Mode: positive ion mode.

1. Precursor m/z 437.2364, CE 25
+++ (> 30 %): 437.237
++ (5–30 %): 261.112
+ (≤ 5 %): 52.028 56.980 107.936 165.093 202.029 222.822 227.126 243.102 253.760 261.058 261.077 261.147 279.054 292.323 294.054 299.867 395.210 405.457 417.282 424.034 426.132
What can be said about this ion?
Composition C18H38NaO10+; not identified further. Another ion of the same compound would help confirm this.

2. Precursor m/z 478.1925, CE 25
+++ (> 30 %): 267.123 [C14H19O5+]
++ (5–30 %): 197.081 [C10H13O4+] 235.097 [C13H15O4+] 321.101
+ (≤ 5 %): 239.128 [C13H19O4+] 302.084 302.139 [C17H20NO4+] 303.090
Identity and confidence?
C20H32NO12+; most likely C20H28O12 as [M+NH4]+. No structure assigned. A better scan would help confirm this. Confidence 0.90.

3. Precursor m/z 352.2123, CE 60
+++ (> 30 %): 85.029 [C4H5O2+]
++ (5–30 %): 56.965 60.081 [C3H10N+] 67.054 [C5H7+] 69.070 [C5H9+] 79.054 [C6H7+] 81.070 [C6H9+] 84.081 [C5H10N+] 84.960 91.054 [C7H7+] 93.037 93.070 [C7H9+] 95.049 [C6H7O+] 105.070 [C8H9+] 117.070 [C9H9+] 119.086 [C9H11+] 120.081 [C8H10N+] 130.065 [C9H8N+] 131.049 [C9H7O+] 132.082 [C9H10N+] 146.060 [C9H8NO+] 161.047 295.820 336.865 345.937
What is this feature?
C19H30NO5+; most likely C19H29NO5 as [M+H]+. No structure assigned. Confidence 0.84.

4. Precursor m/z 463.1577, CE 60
+++ (> 30 %): 85.029 [C4H5O2+]
++ (5–30 %): 55.054 [C4H7+] 56.965 69.034 [C4H5O+] 86.032 95.012 [C5H3O2+] 97.029 [C5H5O2+] 126.031 141.055 [C7H9O3+] 172.952 185.044 227.096
+ (≤ 5 %): 107.086 [C8H11+] 116.124 195.147 207.080 [C15H11O+] 264.034 275.792 343.178 363.736 370.007 384.980 405.905
What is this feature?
Composition C21H28NaO10+; not identified further. A better scan would help confirm this. Confidence 0.94.

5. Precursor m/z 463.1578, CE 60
+++ (> 30 %): 85.029 [C4H5O2+]
++ (5–30 %): 69.034 [C4H5O+] 86.032 178.227 227.095
+ (≤ 5 %): 55.054 [C4H7+] 56.965 66.979 [CNaO2+] 105.005 163.163 258.115 273.166 325.087 361.020 396.693
Which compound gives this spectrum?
Composition C21H28NaO10+; not identified further. A better scan would help confirm this. Confidence 0.94.

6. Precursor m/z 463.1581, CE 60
+++ (> 30 %): 85.029 [C4H5O2+]
++ (5–30 %): 56.965 69.034 [C4H5O+] 84.081 86.032 130.065 141.019 [C6H5O4+] 144.981 162.992 209.085 227.095 229.039 245.105 280.044 360.239 363.795
+ (≤ 5 %): 180.214 220.902 245.008
What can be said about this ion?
Composition C21H28NaO10+; not identified further. A better scan would help confirm this. Confidence 0.94.

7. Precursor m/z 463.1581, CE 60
+++ (> 30 %): 85.029 [C4H5O2+]
++ (5–30 %): 55.054 [C4H7+] 56.965 57.034 [C3H5O+] 69.034 [C4H5O+] 81.070 [C6H9+] 86.032 98.975 98.987 126.970 144.981 162.991 207.079 [C13H12NaO+] 227.096 239.069 249.200 272.921 305.124 [C13H21O8+] 362.889 451.347
+ (≤ 5 %): 115.914 116.986 128.986 130.065 138.843 267.819 278.038 391.196
Identity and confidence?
Best ion formula, uncertain: C21H28NaO10+. Confidence 0.54.

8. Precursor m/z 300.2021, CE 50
+++ (> 30 %): 89.060 [C4H9O2+ (piece *CCOCCO)]
++ (5–30 %): 56.965 72.044 84.045 84.960 91.054 [C7H7+] 93.070 [C7H9+] 115.054 [C9H7+] 121.064 [C8H9O+] 130.065 149.024 176.938 193.018 199.075 201.919 216.192 265.993
+ (≤ 5 %): 131.042
What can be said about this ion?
Likely Hexaethylene glycol, OCCOCCOCCOCCOCCOCCO (C12H26O7, [M+NH4]+). A better scan would help confirm this. Confidence 0.83.
Possible structures for C12H26O7 [M+NH4]+ (probability): Hexaethylene glycol, OCCOCCOCCOCCOCCOCCO, p=0.83; something else, p=0.17

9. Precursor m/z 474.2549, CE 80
+++ (> 30 %): 73.029 [C3H5O2+]
++ (5–30 %): 56.965 59.049 [C3H7O+] 84.960 103.039 [C4H7O3+] 178.214
+ (≤ 5 %): 223.944 320.147 374.089
What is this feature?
C19H40NO12+; most likely C19H36O12 as [M+NH4]+. No structure assigned. Likely class: Carboxylic acids and derivatives. A better scan would help confirm this. Confidence 0.84.
Possible structures for C19H36O12 [M+NH4]+ (probability): O=COCCOCCOCCOCCOCCOCCOCCOCCOCC(=O)O (in silico), p=0.13; something else, p=0.87

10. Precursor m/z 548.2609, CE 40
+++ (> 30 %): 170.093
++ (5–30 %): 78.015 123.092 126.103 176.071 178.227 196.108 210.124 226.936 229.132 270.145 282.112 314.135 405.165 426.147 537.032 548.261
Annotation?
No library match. No confident formula. Fragments with one fitting formula: 170.093 C7H12N3O2+, 126.103 C6H12N3+, 123.092 C7H11N2+.

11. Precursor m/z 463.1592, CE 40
+++ (> 30 %): 287.127 [C15H20NaO4+]
++ (5–30 %): 85.029 [C4H5O2+] 170.051 221.077 227.096 228.057 245.107 246.066 263.117 287.056 287.091 315.112 333.124
+ (≤ 5 %): 299.118 300.078 343.108
Annotation?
Composition C21H28NaO10+; not identified further. A better scan would help confirm this. Confidence 0.94.

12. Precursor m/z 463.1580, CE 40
+++ (> 30 %): 85.029 [C4H5O2+] 287.125 [C15H20NaO4+]
++ (5–30 %): 86.032 287.204
+ (≤ 5 %): 300.134
What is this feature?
C21H28NaO10+; most likely C21H28O10 as [M+Na]+. No structure assigned. Confidence 0.89.

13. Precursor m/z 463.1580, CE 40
+++ (> 30 %): 85.029 [C4H5O2+] 287.126 [C15H20NaO4+]
++ (5–30 %): 69.034 [C4H5O+] 86.032 185.044 [C8H9O5+] 233.096 [C17H13O+] 251.107 [C17H15O2+] 267.059 287.144 287.205 305.123 [C13H21O8+]
+ (≤ 5 %): 97.028 [C5H5O2+] 98.104 125.096 [C8H13O+] 141.896 228.130 249.091 [C17H13O2+] 286.141 295.091 315.112 353.272
Identity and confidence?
C21H28NaO10+; most likely C21H28O10 as [M+Na]+. No structure assigned. Confidence 0.89.

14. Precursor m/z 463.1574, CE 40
+++ (> 30 %): 85.029 [C4H5O2+] 287.126 [C15H20NaO4+]
++ (5–30 %): 86.032 97.101 [C7H13+] 141.055 [C7H9O3+] 185.045 [C8H9O5+] 207.081 [C15H11O+] 227.128 [C12H19O4+] 228.132 245.106 267.059 287.205 315.112
+ (≤ 5 %): 167.034 [C8H7O4+] 305.124 [C13H21O8+]
What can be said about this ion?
C21H28NaO10+; most likely C21H28O10 as [M+Na]+. No structure assigned. Confidence 0.90.

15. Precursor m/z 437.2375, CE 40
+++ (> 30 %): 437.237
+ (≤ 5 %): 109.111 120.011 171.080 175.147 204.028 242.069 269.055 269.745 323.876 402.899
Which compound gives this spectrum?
Composition C18H38NaO10+; not identified further. Another ion of the same compound would help confirm this.

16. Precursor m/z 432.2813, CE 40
+++ (> 30 %): 89.060 [C4H9O2+ (piece *CCOCCO)] 133.086 [C6H13O3+ (piece *CCOCCOCCO)]
++ (5–30 %): 213.042
+ (≤ 5 %): 60.036 87.044 [C4H7O2+] 294.738
Annotation?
Likely Nonaethylene glycol, OCCOCCOCCOCCOCCOCCOCCOCCOCCO (C18H38O10, [M+NH4]+). Confidence 0.74.
Possible structures for C18H38O10 [M+NH4]+ (probability): Nonaethylene glycol, OCCOCCOCCOCCOCCOCCOCCOCCOCCO, p=0.74; something else, p=0.26

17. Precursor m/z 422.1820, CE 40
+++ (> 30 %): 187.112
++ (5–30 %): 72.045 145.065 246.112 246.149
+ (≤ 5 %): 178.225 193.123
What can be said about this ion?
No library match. Candidate ion formulas, none certain: C21H28NO8+ (score 0.38, explains 56%). Fragments with one fitting formula: 72.045 C3H6NO+.

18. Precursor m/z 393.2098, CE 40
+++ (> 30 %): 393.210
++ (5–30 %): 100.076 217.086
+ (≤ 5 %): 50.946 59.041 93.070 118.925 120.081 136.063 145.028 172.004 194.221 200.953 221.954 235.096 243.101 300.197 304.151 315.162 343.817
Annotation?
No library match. No confident formula. Fragments with one fitting formula: 120.081 C8H10N+, 100.076 C5H10NO+, 93.070 C7H9+. Often a marker: 120.081 (phenylalanine immonium); isomers are possible.

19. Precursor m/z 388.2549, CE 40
+++ (> 30 %): 89.060 [C4H9O2+ (piece *CCOCCO)]
++ (5–30 %): 85.029 [C4H5O2+] 87.044 [C4H7O2+] 133.086 [C6H13O3+ (piece *CCOCCOCCO)] 178.033
+ (≤ 5 %): 212.134
Annotation?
Likely Octaethylene glycol, OCCOCCOCCOCCOCCOCCOCCOCCO (C16H34O9, [M+NH4]+). Confidence 0.85.
Possible structures for C16H34O9 [M+NH4]+ (probability): Octaethylene glycol, OCCOCCOCCOCCOCCOCCOCCOCCO, p=0.85; something else, p=0.15

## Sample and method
Species named by the depositors: Homo sapiens
Title: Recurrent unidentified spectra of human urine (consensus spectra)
